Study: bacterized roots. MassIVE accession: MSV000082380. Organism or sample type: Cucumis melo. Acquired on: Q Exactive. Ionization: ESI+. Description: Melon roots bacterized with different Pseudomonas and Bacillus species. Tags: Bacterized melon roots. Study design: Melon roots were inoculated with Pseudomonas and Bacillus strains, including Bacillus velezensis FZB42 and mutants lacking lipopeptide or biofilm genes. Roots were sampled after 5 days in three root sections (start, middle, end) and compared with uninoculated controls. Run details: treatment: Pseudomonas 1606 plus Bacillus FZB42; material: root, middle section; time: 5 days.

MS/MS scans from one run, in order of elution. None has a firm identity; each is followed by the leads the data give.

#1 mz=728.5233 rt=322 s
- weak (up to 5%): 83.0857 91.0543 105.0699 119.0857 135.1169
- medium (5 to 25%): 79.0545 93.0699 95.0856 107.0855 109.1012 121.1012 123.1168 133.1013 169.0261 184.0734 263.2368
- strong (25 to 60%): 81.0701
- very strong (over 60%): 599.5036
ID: Tentative composition C40H75NO8P+. (p = 0.85)

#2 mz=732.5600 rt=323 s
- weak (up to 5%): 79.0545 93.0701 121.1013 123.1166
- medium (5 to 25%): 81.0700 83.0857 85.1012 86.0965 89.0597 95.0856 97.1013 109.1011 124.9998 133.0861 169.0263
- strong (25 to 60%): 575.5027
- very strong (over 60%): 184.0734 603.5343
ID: Fragments with one fitting formula: 133.0861 C6H13O3+, 109.1011 C8H13+, 97.1013 C7H13+, 95.0856 C7H11+, 89.0597 C4H9O2+, 86.0965 C5H12N+, 85.1012 C6H13+, 81.0700 C6H9+. Often a marker: 89.0597 (polyethylene glycol unit); isomers are possible. No confident formula. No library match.

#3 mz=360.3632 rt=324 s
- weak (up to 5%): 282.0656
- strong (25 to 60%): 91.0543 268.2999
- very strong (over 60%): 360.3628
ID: Peaks explained: 268.2999 C18H38N+, 91.0543 C7H7+. [M]+ of C25H46N; a weak lead is Cetalkonium, CCCCCCCCCCCCCCCC[N+](C)(C)Cc1ccccc1 or something close to it. Class: Benzene and substituted derivatives. (p = 0.63).
Candidates for C25H46N [M]+, with the chance of each: Cetalkonium, CCCCCCCCCCCCCCCC[N+](C)(C)Cc1ccccc1: 0.63; benzyl(trihexyl)azanium, CCCCCC[N+](CCCCCC)(CCCCCC)Cc1ccccc1: 0.04; benzyl-ethyl-methyl-pentadecylazanium, CCCCCCCCCCCCCCC[N+](C)(CC)Cc1ccccc1: 0.04; none of these: 0.29

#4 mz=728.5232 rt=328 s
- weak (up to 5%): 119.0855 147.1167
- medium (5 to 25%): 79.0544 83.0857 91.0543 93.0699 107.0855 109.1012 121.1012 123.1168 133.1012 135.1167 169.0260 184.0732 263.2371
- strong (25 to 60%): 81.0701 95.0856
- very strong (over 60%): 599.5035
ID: Fragments: 599.5035 C39H67O4+, 95.0856 C7H11+, 81.0701 C6H9+. Tentative composition C40H75NO8P+. (p = 0.85)

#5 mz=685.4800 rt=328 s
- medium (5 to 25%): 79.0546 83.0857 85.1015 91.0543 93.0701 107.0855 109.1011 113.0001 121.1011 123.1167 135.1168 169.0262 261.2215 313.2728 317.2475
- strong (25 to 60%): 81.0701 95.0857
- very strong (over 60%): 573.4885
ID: [M+H]+ of C38H69O8P; a weak lead is CCC=CCC=CCC=CCCCCCCCC(=O)OC(COC(=O)CCCCCCCCCCCCCCC)COP(=O)(O)OC or something close to it. Class: Glycerophospholipids. (p = 0.56).
Candidates for C38H69O8P [M+H]+, with the chance of each: CCC=CCC=CCC=CCCCCCCCC(=O)OC(COC(=O)CCCCCCCCCCCCCCC)COP(=O)(O)OC: 0.56; CCC=CCC=CCC=CCCCCCCCC(=O)OCC(COP(=O)(O)OC)OC(=O)CCCCCCCCCCCCCCC (in silico): 0.05; none of these: 0.39

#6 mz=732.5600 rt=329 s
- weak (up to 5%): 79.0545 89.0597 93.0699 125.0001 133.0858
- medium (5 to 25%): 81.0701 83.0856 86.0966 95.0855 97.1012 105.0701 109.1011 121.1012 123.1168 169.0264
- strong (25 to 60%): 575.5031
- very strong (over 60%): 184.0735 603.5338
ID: Fragments with one fitting formula: 123.1168 C9H15+, 109.1011 C8H13+, 105.0701 C8H9+, 97.1012 C7H13+, 95.0855 C7H11+, 86.0966 C5H12N+, 83.0856 C6H11+, 81.0701 C6H9+. No confident formula. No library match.

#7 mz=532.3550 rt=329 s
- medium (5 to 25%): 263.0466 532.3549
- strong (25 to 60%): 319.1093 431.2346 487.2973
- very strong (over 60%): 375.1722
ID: Mass differences fit C2H7N to 487.2973. Tentative composition C31H48NO6+. The selected precursor is its M+2 isotope peak.

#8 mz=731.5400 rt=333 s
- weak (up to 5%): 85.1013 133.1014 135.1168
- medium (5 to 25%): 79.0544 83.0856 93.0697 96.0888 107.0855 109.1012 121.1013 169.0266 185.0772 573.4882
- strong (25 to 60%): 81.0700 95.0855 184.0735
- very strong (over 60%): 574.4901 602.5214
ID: Tentative composition C40H77NO8P+. The selected precursor is its M+1 isotope peak. (p = 0.70)

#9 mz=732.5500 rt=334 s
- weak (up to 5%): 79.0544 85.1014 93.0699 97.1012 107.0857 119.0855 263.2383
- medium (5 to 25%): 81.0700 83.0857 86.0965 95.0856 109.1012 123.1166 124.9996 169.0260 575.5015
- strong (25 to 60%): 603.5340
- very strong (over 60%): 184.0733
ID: Fragments with one fitting formula: 123.1166 C9H15+, 109.1012 C8H13+, 95.0856 C7H11+, 86.0965 C5H12N+, 83.0857 C6H11+, 81.0700 C6H9+. No confident formula. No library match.

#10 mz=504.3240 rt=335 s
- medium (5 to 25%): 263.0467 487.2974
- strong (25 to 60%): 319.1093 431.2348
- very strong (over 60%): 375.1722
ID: Mass differences fit NH3 to 487.2974. Peaks explained: 487.2974 C29H44O4P+, 431.2348 C25H36O4P+, 375.1722 C21H28O4P+, 319.1093 C17H20O4P+. [M+NH4]+ of C29H43O4P; best candidate, uncertain: CC(C)(C)c1cc2c(c(C(C)(C)C)c1)OP(=O)(O)Oc1c(cc(C(C)(C)C)cc1C(C)(C)C)C2. (p = 0.63).
Candidates for C29H43O4P [M+NH4]+, with the chance of each: CC(C)(C)c1cc2c(c(C(C)(C)C)c1)OP(=O)(O)Oc1c(cc(C(C)(C)C)cc1C(C)(C)C)C2: 0.63; none of these: 0.37

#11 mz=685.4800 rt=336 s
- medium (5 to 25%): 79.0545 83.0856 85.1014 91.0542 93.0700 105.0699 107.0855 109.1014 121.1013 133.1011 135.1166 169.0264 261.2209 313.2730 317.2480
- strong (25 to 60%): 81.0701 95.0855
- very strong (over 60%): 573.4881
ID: Peaks explained: 573.4881 C37H65O4+, 109.1014 C8H13+, 95.0855 C7H11+, 81.0701 C6H9+. [M+H]+ of C38H69O8P; a weak lead is CCC=CCC=CCC=CCCCCCCCC(=O)OC(COC(=O)CCCCCCCCCCCCCCC)COP(=O)(O)OC or something close to it. Class: Glycerophospholipids. (p = 0.56).
Candidates for C38H69O8P [M+H]+, with the chance of each: CCC=CCC=CCC=CCCCCCCCC(=O)OC(COC(=O)CCCCCCCCCCCCCCC)COP(=O)(O)OC: 0.56; CCC=CCC=CCC=CCCCCCCCC(=O)OCC(COP(=O)(O)OC)OC(=O)CCCCCCCCCCCCCCC (in silico): 0.05; none of these: 0.39

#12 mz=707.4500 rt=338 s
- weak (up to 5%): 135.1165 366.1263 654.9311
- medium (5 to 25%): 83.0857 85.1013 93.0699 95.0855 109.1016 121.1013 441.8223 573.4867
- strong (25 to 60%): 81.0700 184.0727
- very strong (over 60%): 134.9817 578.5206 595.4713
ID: Fragments with one fitting formula: 121.1013 C9H13+, 109.1016 C8H13+, 95.0855 C7H11+, 93.0699 C7H9+, 85.1013 C6H13+, 83.0857 C6H11+, 81.0700 C6H9+. No confident formula. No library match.

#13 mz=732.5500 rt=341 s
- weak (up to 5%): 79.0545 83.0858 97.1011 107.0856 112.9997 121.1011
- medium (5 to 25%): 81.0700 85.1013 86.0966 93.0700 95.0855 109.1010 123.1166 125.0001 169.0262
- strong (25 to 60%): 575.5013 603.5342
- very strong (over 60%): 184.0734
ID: Fragments with one fitting formula: 123.1166 C9H15+, 109.1010 C8H13+, 95.0855 C7H11+, 93.0700 C7H9+, 86.0966 C5H12N+, 85.1013 C6H13+, 81.0700 C6H9+. No confident formula. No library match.

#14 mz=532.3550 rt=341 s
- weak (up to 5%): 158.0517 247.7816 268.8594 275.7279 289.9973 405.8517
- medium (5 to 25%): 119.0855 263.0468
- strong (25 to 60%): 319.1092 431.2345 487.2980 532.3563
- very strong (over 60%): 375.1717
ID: Mass differences fit C2H7N to 487.2980. Fragments with one fitting formula: 119.0855 C9H11+. Ranked ion formulas (unconfirmed): C31H51NO4P+ (76% of fragment height). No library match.

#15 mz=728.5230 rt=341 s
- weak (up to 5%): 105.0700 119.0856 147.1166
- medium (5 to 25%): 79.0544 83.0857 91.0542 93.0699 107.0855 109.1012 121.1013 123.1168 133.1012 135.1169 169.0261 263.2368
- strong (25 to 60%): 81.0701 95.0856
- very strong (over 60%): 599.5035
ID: Peaks explained: 599.5035 C39H67O4+, 95.0856 C7H11+, 81.0701 C6H9+. Likely CCCCCC=CCC=CCCCCCCCC(=O)OCC(COP(=O)(O)OC)OC(=O)CCCCCCCC=CCC=CCCCCC or a close isomer (C40H71O8P, [M+NH4]+). Class: Glycerophospholipids. (p = 0.74).
Candidates for C40H71O8P [M+NH4]+, with the chance of each: CCCCCC=CCC=CCCCCCCCC(=O)OCC(COP(=O)(O)OC)OC(=O)CCCCCCCC=CCC=CCCCCC: 0.74; CCC=CCC=CCC=CCCCCCCCCCC(=O)OC(COC(=O)CCCCCCCC=CCCCCCC)COP(=O)(O)OC: 0.03; none of these: 0.23

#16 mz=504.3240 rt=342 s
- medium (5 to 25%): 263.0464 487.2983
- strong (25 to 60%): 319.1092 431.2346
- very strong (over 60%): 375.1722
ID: Mass differences fit NH3 to 487.2983. Fragments: 375.1722 C21H28O4P+, 319.1092 C17H20O4P+. [M+NH4]+ of C29H43O4P; best candidate, uncertain: CC(C)(C)c1cc2c(c(C(C)(C)C)c1)OP(=O)(O)Oc1c(cc(C(C)(C)C)cc1C(C)(C)C)C2. (p = 0.63).
Candidates for C29H43O4P [M+NH4]+, with the chance of each: CC(C)(C)c1cc2c(c(C(C)(C)C)c1)OP(=O)(O)Oc1c(cc(C(C)(C)C)cc1C(C)(C)C)C2: 0.63; none of these: 0.37

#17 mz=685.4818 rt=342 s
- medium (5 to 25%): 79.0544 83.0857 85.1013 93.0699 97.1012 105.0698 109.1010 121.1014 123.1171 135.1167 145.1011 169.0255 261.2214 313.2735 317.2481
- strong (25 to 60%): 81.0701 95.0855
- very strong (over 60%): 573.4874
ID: [M+H]+ of C38H69O8P; a weak lead is CCC=CCC=CCC=CCCCCCCCC(=O)OC(COC(=O)CCCCCCCCCCCCCCC)COP(=O)(O)OC or something close to it. Class: Glycerophospholipids. (p = 0.56).
Candidates for C38H69O8P [M+H]+, with the chance of each: CCC=CCC=CCC=CCCCCCCCC(=O)OC(COC(=O)CCCCCCCCCCCCCCC)COP(=O)(O)OC: 0.56; CCC=CCC=CCC=CCCCCCCCC(=O)OCC(COP(=O)(O)OC)OC(=O)CCCCCCCCCCCCCCC (in silico): 0.05; none of these: 0.39

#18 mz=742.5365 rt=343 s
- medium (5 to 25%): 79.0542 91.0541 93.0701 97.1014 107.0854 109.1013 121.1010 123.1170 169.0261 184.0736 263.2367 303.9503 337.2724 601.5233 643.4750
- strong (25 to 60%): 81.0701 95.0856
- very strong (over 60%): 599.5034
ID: Main product ions: 599.5034 C39H67O4+, 109.1013 C8H13+, 95.0856 C7H11+, 81.0701 C6H9+. Tentative composition C41H77NO8P+. (p = 0.69)

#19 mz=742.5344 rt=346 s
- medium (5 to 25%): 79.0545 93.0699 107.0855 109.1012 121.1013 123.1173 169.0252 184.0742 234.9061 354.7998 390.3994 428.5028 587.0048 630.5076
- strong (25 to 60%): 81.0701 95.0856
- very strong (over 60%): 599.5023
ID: Fragments with one fitting formula: 123.1173 C9H15+, 121.1013 C9H13+, 109.1012 C8H13+, 107.0855 C8H11+, 95.0856 C7H11+, 93.0699 C7H9+, 81.0701 C6H9+, 79.0545 C6H7+. No confident formula. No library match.

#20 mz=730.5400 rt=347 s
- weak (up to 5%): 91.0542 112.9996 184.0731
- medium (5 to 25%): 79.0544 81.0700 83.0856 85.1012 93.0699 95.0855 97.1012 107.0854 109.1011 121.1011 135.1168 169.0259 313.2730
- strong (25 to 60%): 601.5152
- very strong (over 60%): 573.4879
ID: Ion C40H77NO8P+, likely [M+NH4]+ of C40H73O8P; structure open. Class: Glycerophospholipids. (p = 0.95).
Candidates for C40H73O8P [M+NH4]+, with the chance of each: CCC=CCC=CCC=CCCCCCCCCCC(=O)OC(COC(=O)CCCCCCCCCCCCCCC)COP(=O)(O)OC: 0.10; CCC=CCC=CCC=CCCCCCCCC(=O)OC(COC(=O)CCCCCCCCCCCCCCC)COP(=O)(O)OCCC (in silico): 0.05; CCC=CCC=CCC=CCCCCCCCC(=O)OC(COC(=O)CCCCCCCCCCCCCCCCC)COP(=O)(O)OC: 0.04; none of these: 0.81

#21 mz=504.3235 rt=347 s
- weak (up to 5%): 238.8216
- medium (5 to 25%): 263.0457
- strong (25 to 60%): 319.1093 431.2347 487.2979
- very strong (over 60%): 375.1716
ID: Mass differences fit NH3 to 487.2979. Main product ions: 431.2347 C25H36O4P+, 375.1716 C21H28O4P+, 319.1093 C17H20O4P+. [M+NH4]+ of C29H43O4P; best candidate, uncertain: CC(C)(C)c1cc2c(c(C(C)(C)C)c1)OP(=O)(O)Oc1c(cc(C(C)(C)C)cc1C(C)(C)C)C2. (p = 0.63).
Candidates for C29H43O4P [M+NH4]+, with the chance of each: CC(C)(C)c1cc2c(c(C(C)(C)C)c1)OP(=O)(O)Oc1c(cc(C(C)(C)C)cc1C(C)(C)C)C2: 0.63; none of these: 0.37

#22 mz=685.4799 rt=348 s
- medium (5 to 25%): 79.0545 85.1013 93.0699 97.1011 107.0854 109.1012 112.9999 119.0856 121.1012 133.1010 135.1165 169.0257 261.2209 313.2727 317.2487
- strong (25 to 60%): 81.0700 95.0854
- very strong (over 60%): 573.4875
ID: [M+H]+ of C38H69O8P; a weak lead is CCC=CCC=CCC=CCCCCCCCC(=O)OC(COC(=O)CCCCCCCCCCCCCCC)COP(=O)(O)OC or something close to it. Class: Glycerophospholipids. (p = 0.56).
Candidates for C38H69O8P [M+H]+, with the chance of each: CCC=CCC=CCC=CCCCCCCCC(=O)OC(COC(=O)CCCCCCCCCCCCCCC)COP(=O)(O)OC: 0.56; CCC=CCC=CCC=CCCCCCCCC(=O)OCC(COP(=O)(O)OC)OC(=O)CCCCCCCCCCCCCCC (in silico): 0.05; none of these: 0.39

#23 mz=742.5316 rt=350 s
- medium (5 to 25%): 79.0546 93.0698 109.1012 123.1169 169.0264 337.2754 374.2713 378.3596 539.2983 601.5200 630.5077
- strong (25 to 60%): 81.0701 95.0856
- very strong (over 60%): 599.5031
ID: A weak lead: PE 36:4, C41H74NO8P, [M+H]+. The selected precursor is its M+2 isotope peak. (p = 0.51)

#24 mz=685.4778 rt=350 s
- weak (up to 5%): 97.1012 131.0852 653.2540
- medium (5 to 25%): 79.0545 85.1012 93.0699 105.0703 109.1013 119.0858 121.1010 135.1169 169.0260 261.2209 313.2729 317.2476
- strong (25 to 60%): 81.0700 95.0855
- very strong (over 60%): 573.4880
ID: [M+H]+ of C38H69O8P; a weak lead is CCC=CCC=CCC=CCCCCCCCC(=O)OC(COC(=O)CCCCCCCCCCCCCCC)COP(=O)(O)OC or something close to it. Class: Glycerophospholipids. (p = 0.55).
Candidates for C38H69O8P [M+H]+, with the chance of each: CCC=CCC=CCC=CCCCCCCCC(=O)OC(COC(=O)CCCCCCCCCCCCCCC)COP(=O)(O)OC: 0.55; CCC=CCC=CCC=CCCCCCCCC(=O)OCC(COP(=O)(O)OC)OC(=O)CCCCCCCCCCCCCCC (in silico): 0.05; none of these: 0.40

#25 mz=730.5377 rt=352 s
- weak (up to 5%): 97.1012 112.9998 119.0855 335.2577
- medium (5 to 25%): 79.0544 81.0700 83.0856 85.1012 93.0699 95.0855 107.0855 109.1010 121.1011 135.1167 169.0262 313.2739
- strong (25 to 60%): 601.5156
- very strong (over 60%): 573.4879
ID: Ion C40H77NO8P+, likely [M+NH4]+ of C40H73O8P; structure open. Class: Glycerophospholipids. (p = 0.95).
Candidates for C40H73O8P [M+NH4]+, with the chance of each: CCC=CCC=CCC=CCCCCCCCCCC(=O)OC(COC(=O)CCCCCCCCCCCCCCC)COP(=O)(O)OC: 0.10; CCC=CCC=CCC=CCCCCCCCC(=O)OC(COC(=O)CCCCCCCCCCCCCCC)COP(=O)(O)OCCC (in silico): 0.05; CCC=CCC=CCC=CCCCCCCCC(=O)OC(COC(=O)CCCCCCCCCCCCCCCCC)COP(=O)(O)OC: 0.04; none of these: 0.81
